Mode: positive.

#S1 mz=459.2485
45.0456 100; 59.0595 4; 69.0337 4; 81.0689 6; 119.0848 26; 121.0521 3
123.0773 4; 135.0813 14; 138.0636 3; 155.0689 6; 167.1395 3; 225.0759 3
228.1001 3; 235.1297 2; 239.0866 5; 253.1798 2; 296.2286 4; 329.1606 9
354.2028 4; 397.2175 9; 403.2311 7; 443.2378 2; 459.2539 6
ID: By mass alone: 135.0813 C9H11O+, 119.0848 C9H11+.

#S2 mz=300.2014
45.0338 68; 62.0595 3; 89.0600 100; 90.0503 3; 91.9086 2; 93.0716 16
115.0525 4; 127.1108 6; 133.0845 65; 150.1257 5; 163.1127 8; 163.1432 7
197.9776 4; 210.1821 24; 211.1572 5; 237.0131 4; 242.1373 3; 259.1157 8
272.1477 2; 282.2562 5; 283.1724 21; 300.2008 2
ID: [M+NH4]+ of C12H26O7, probably Hexaethylene glycol, OCCOCCOCCOCCOCCOCCO. (p = 0.87).
Annotated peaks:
- m/z 300.2008 C12H30NO7+ (precursor)
- m/z 127.1108 C8H15O+
- m/z 89.0600 C4H9O2+
- m/z 45.0338 C2H5O+
Structure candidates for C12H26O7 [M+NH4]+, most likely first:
- Hexaethylene glycol, OCCOCCOCCOCCOCCOCCO: 0.87
- something else: 0.13

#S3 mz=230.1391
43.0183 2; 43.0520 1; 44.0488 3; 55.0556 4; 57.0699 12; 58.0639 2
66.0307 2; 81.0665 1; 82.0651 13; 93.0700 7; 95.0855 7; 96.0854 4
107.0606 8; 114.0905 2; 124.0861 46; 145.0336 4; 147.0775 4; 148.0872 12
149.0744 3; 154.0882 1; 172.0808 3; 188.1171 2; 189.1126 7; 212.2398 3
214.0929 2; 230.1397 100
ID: Tentative composition C12H16N5+. (p = 0.67).
Annotated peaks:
- m/z 230.1397 C12H16N5+ (precursor)
- m/z 189.1126 C10H13N4+ (loss of C2H3N)
- m/z 188.1171 C11H14N3+ (loss of CH2N2)
- m/z 148.0872 C8H10N3+ (loss of C4H6N2)
- m/z 124.0861 C6H10N3+
- m/z 107.0606 C6H7N2+
- m/z 95.0855 C7H11+
- m/z 93.0700 C7H9+
- m/z 82.0651 C5H8N+
- m/z 57.0699 C4H9+
- m/z 44.0488 C2H6N+

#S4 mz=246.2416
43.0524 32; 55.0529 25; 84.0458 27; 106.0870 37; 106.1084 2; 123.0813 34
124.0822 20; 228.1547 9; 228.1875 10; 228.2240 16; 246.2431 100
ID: Tentative composition C14H32NO2+.

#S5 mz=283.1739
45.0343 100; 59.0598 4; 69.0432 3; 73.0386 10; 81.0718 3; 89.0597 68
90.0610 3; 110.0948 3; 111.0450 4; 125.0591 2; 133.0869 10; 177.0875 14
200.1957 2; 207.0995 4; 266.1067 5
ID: Tentative composition C12H27O7+. The call may need more than this one scan. (p = 0.66).
Annotated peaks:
- m/z 89.0597 C4H9O2+
- m/z 45.0343 C2H5O+
Structure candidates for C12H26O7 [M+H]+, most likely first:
- Hexaethylene glycol, OCCOCCOCCOCCOCCOCCO: 0.55
- something else: 0.45

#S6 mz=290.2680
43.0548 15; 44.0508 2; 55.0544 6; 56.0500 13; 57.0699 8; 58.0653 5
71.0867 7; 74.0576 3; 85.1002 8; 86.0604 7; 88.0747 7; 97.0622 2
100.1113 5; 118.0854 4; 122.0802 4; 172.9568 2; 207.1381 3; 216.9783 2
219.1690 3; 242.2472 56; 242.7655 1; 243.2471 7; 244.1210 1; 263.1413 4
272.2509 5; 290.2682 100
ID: C16H36NO3+; most likely C16H35NO3 as [M+H]+. No structure assigned. Class: Organonitrogen compounds. (p = 0.86).
Annotated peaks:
- m/z 290.2682 C16H36NO3+ (precursor)
- m/z 242.2472 C15H32NO+ (loss of CH4O2)
- m/z 122.0802 C4H12NO3+
- m/z 118.0854 C5H12NO2+
- m/z 100.1113 C6H14N+
- m/z 88.0747 C4H10NO+
- m/z 86.0604 C4H8NO+
- m/z 85.1002 C6H13+
- m/z 58.0653 C3H8N+
- m/z 57.0699 C4H9+
- m/z 56.0500 C3H6N+
- m/z 55.0544 C4H7+
- m/z 43.0548 C3H7+
Structure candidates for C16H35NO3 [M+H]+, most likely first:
- N,N-bis(2-hydroxyethyl)dodecan-1-amine oxide, CCCCCCCCCCCC[N+]([O-])(CCO)CCO: 0.49
- something else: 0.51

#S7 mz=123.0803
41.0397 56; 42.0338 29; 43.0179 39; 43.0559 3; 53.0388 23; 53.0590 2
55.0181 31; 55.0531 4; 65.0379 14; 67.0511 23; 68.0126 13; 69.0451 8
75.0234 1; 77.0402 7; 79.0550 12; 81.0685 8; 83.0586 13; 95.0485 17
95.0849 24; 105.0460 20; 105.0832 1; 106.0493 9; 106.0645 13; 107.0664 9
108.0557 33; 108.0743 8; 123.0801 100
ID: Tentative composition C8H11O+.

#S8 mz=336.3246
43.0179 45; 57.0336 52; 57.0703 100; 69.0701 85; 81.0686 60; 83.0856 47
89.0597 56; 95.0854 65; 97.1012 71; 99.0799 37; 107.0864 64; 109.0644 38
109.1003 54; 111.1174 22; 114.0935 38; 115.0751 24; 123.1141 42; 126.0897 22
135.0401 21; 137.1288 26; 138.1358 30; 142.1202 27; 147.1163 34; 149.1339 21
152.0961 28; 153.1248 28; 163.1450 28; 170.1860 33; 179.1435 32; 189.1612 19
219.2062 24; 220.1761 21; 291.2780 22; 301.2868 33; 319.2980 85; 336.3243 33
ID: Tentatively the lipid FA 22:2 amide (C22H41NO, [M+H]+). (p = 0.58).
Annotated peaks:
- m/z 336.3243 C22H42NO+ (precursor)
- m/z 319.2980 C22H39O+ (loss of NH3)
- m/z 301.2868 C22H37+ (loss of H2O + NH3)
- m/z 179.1435 C12H19O+
- m/z 147.1163 C11H15+
- m/z 111.1174 C8H15+
- m/z 109.1003 C8H13+
- m/z 109.0644 C7H9O+
- m/z 107.0864 C8H11+
- m/z 99.0799 C6H11O+
- m/z 97.1012 C7H13+
- m/z 95.0854 C7H11+
- m/z 83.0856 C6H11+
- m/z 69.0701 C5H9+
- m/z 57.0703 C4H9+
- m/z 57.0336 C3H5O+
- m/z 43.0179 C2H3O+

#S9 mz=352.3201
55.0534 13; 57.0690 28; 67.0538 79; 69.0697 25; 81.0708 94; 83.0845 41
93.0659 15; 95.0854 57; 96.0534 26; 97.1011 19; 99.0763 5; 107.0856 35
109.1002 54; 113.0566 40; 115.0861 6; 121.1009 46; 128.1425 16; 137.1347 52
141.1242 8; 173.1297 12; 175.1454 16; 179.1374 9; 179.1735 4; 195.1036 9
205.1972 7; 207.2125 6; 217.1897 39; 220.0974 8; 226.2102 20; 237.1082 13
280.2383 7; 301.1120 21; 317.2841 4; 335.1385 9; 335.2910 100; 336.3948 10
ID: The ion is C22H42NO2+. Class: Fatty Acyls. (p = 1.00).
Annotated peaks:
- m/z 317.2841 C22H37O+ (loss of H2O + NH3)
- m/z 121.1009 C9H13+
- m/z 109.1002 C8H13+
- m/z 107.0856 C8H11+
- m/z 97.1011 C7H13+
- m/z 95.0854 C7H11+
- m/z 83.0845 C6H11+
- m/z 81.0708 C6H9+
- m/z 69.0697 C5H9+
- m/z 67.0538 C5H7+
- m/z 57.0690 C4H9+
- m/z 55.0534 C4H7+

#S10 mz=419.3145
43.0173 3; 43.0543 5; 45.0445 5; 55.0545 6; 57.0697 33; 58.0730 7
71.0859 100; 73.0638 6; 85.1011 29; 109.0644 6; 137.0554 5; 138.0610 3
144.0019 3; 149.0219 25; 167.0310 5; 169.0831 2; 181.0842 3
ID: [M+H]+ of C26H42O4; a weak lead is Diisononyl phthalate, CC(C)CCCCCCOC(=O)c1ccccc1C(=O)OCCCCCCC(C)C or something close to it. (p = 0.66).
Annotated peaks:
- m/z 109.0644 C7H9O+
- m/z 85.1011 C6H13+
- m/z 73.0638 C4H9O+
- m/z 71.0859 C5H11+
- m/z 57.0697 C4H9+
- m/z 55.0545 C4H7+
- m/z 43.0543 C3H7+
Structure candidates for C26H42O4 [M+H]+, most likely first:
- Diisononyl phthalate, CC(C)CCCCCCOC(=O)c1ccccc1C(=O)OCCCCCCC(C)C: 0.66
- Bis(3,5,5-trimethylhexyl) phthalate, CC(CCOC(=O)c1ccccc1C(=O)OCCC(C)CC(C)(C)C)CC(C)(C)C: 0.08
- something else: 0.26

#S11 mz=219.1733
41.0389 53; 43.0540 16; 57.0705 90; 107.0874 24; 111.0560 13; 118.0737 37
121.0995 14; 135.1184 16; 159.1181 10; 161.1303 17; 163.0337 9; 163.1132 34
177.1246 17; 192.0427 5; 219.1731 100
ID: Tentative composition C15H23O+.

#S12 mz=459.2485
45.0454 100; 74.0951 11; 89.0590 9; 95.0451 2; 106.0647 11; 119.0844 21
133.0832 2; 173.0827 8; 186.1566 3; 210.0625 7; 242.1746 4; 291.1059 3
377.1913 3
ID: By mass alone: 106.0647 C7H8N+, 89.0590 C4H9O2+. Formula candidates: C25H35N2O6+ (score 0.27, explains 72%).

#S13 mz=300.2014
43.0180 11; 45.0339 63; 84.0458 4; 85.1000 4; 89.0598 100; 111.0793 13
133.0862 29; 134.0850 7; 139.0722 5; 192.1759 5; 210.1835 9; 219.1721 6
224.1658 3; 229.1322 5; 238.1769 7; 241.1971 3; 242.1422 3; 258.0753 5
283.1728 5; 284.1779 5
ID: [M+NH4]+ of C12H26O7, probably Hexaethylene glycol, OCCOCCOCCOCCOCCOCCO. (p = 0.87).
Annotated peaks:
- m/z 133.0862 C6H13O3+
- m/z 89.0598 C4H9O2+
- m/z 45.0339 C2H5O+
- m/z 43.0180 C2H3O+
Structure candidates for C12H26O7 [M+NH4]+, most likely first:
- Hexaethylene glycol, OCCOCCOCCOCCOCCOCCO: 0.87
- something else: 0.13

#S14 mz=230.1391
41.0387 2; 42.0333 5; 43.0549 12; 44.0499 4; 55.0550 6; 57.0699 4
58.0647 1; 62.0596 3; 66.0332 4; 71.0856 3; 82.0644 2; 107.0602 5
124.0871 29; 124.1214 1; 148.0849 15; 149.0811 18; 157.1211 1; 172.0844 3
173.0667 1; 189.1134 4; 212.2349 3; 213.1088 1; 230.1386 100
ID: Tentative composition C12H16N5+. (p = 0.87).
Annotated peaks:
- m/z 230.1386 C12H16N5+ (precursor)
- m/z 189.1134 C10H13N4+ (loss of C2H3N)
- m/z 149.0811 C7H9N4+ (loss of C5H7N)
- m/z 124.0871 C6H10N3+
- m/z 107.0602 C6H7N2+
- m/z 82.0644 C5H8N+
- m/z 71.0856 C5H11+
- m/z 66.0332 C4H4N+
- m/z 58.0647 C3H8N+
- m/z 57.0699 C4H9+
- m/z 55.0550 C4H7+
- m/z 44.0499 C2H6N+
- m/z 43.0549 C3H7+
- m/z 42.0333 C2H4N+
- m/z 41.0387 C3H5+

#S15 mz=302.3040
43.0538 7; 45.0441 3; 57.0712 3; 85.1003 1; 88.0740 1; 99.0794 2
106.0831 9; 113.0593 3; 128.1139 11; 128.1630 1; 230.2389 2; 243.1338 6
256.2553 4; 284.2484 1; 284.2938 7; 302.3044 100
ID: The ion is C18H40NO2+.

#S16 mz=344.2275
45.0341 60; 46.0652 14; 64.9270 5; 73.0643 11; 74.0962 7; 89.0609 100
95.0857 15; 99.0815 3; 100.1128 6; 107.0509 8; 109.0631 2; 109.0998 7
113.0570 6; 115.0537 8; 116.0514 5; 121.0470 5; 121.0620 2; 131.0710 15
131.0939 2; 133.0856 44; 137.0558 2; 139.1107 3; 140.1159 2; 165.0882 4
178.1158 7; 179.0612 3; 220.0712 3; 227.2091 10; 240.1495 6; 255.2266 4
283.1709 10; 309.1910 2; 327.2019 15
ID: Tentative composition C14H34NO8+. (p = 0.89).
Annotated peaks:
- m/z 327.2019 C14H31O8+ (loss of NH3)
- m/z 133.0856 C6H13O3+
- m/z 131.0710 C6H11O3+
- m/z 115.0537 C9H7+
- m/z 95.0857 C7H11+
- m/z 73.0643 C4H9O+
- m/z 45.0341 C2H5O+

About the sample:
Sample origin: Homo sapiens
MS platform: 6545 Q-TOF LC/MS
Project: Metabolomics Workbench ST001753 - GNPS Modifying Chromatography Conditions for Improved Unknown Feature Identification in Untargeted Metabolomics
